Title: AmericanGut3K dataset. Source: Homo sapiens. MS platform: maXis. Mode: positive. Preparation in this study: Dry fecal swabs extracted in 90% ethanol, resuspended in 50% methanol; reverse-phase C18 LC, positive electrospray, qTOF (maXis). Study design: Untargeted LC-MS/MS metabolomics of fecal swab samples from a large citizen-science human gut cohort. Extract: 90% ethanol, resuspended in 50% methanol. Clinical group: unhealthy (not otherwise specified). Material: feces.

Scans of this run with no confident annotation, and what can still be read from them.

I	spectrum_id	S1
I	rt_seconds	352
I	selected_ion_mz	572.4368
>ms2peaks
mz = 85.102, rel = 10, ann = C6H13+
mz = 89.060, rel = 24, ann = C4H9O2+
mz = 133.086, rel = 28
mz = 177.110, rel = 15
mz = 221.139, rel = 6, ann = C10H21O5+
mz = 415.260, rel = 10
mz = 531.859, rel = 9
mz = 555.412, rel = 37, ann = C28H59O10+
mz = 556.425, rel = 9
mz = 572.438, rel = 100, ann = C28H62NO10+ (precursor)
$$$$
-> Ion formula probably C28H62NO10+. Estimated probability 0.78.
Ranked candidates for C28H58O10 [M+NH4]+: CCCCCCCCCCOCCOCCOCCOCCOCCOCCOCCOCCOCCO 0.29; OCCOCCOCCOCCOCCCCCCCCCCCCOCCOCCOCCOCCO 0.04; something else 0.67

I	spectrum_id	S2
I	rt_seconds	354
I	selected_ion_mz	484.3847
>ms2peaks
mz = 85.102, rel = 13, ann = C6H13+
mz = 89.060, rel = 28, ann = C4H9O2+
mz = 133.086, rel = 42
mz = 177.112, rel = 17
mz = 221.138, rel = 8, ann = C10H21O5+
mz = 273.246, rel = 9
mz = 327.203, rel = 30
mz = 467.358, rel = 100, ann = C24H51O8+
mz = 468.364, rel = 28
mz = 484.387, rel = 83, ann = C24H54NO8+ (precursor)
$$$$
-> Ion formula probably C24H54NO8+. This scan alone may not settle the call. Estimated probability 0.70.
Ranked candidates for C24H50O8 [M+NH4]+: CCCCCCCCCCOCCOCCOCCOCCOCCOCCOCCO 0.24; something else 0.76

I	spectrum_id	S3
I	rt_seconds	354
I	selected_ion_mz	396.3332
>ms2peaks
mz = 85.102, rel = 6, ann = C6H13+
mz = 89.060, rel = 25, ann = C4H9O2+
mz = 133.086, rel = 17
mz = 141.165, rel = 6
mz = 177.110, rel = 11
mz = 229.218, rel = 7
mz = 239.149, rel = 20, ann = C10H23O6+
mz = 379.305, rel = 100, ann = C20H43O6+
mz = 380.310, rel = 19
mz = 396.333, rel = 6, ann = C20H46NO6+ (precursor)
$$$$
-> Likely formula C20H42O6 ([M+NH4]+, ion C20H46NO6+). Likely class: Organooxygen compounds. This scan alone may not settle the call. Estimated probability 0.85.
Ranked candidates for C20H42O6 [M+NH4]+: 2-[2-[2-[2-(2-decoxyethoxy)ethoxy]ethoxy]ethoxy]ethanol, CCCCCCCCCCOCCOCCOCCOCCOCCO 0.36; CCCCCCC(C)CCOCCOCCOCCOCCOCCO 0.06; CCC(C)CCCCCCOCCOCCOCCOCCOCCO 0.05; CC(C)CCCC(C)CCOCCOCCOCCOCCOCCO 0.04; something else 0.49

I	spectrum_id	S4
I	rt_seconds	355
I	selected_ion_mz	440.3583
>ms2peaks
mz = 85.101, rel = 8, ann = C6H13+
mz = 89.061, rel = 25
mz = 133.088, rel = 21
mz = 177.113, rel = 17
mz = 177.165, rel = 19
mz = 283.175, rel = 22, ann = C12H27O7+
mz = 379.209, rel = 10
mz = 423.333, rel = 100, ann = C22H47O7+
mz = 424.335, rel = 15
mz = 440.361, rel = 37, ann = C22H50NO7+ (precursor)
$$$$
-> Ion formula probably C22H50NO7+. This scan alone may not settle the call. Estimated probability 0.71.

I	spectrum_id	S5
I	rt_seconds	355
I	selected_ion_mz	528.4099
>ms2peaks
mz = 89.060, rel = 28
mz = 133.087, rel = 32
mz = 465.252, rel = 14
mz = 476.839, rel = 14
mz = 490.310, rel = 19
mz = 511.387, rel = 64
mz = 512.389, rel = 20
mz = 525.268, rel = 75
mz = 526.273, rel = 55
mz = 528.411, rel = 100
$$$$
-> Ion formula probably C26H58NO9+. This scan alone may not settle the call.

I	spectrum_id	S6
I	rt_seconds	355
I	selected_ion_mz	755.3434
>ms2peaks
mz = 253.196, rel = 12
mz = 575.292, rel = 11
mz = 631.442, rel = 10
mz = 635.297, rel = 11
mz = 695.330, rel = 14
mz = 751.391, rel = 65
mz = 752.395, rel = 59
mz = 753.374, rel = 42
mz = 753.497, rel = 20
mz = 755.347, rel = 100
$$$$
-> Ion formula probably C35H56NaO16+. Another ion of the same compound would help confirm this. Some main peaks are unassigned, so the spectrum may be mixed.

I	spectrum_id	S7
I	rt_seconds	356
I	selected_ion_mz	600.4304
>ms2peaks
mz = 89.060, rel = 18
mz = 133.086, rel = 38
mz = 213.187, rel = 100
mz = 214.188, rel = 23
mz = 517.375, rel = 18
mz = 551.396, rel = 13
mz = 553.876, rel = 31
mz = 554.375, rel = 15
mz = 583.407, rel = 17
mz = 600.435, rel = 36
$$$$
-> Ion formula C29H62NO11+; adduct and structure open. This scan alone may not settle the call.

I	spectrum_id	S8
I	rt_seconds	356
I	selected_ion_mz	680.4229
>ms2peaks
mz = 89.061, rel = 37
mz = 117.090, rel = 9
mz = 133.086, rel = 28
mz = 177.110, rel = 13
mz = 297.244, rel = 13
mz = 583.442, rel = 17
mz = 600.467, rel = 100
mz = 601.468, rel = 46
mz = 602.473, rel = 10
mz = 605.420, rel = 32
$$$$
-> Ion formula probably C33H62NO13+. Some main peaks are unassigned, so the spectrum may be mixed.
